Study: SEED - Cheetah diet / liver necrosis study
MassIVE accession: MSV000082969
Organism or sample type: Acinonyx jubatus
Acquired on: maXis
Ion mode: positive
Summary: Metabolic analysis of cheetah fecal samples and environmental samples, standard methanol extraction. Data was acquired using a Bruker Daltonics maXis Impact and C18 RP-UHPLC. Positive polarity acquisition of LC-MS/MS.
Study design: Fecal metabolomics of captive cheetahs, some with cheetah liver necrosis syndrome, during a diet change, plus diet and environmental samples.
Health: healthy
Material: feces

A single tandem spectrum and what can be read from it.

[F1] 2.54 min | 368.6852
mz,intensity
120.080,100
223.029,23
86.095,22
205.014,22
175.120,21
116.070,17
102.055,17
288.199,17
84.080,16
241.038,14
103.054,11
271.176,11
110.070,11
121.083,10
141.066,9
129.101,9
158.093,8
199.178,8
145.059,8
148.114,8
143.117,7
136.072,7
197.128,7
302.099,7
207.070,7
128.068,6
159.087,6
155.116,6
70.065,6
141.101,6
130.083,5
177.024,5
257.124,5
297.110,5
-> By mass alone: 141.066 C6H9N2O2+, 120.080 C8H10N+, 116.070 C5H10NO2+, 103.054 C8H7+, 84.080 C5H10N+, 70.065 C4H8N+. Possible markers: 120.080 (phenylalanine immonium), 84.080 (lysine or pipecolate immonium). No formula scored well. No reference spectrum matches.
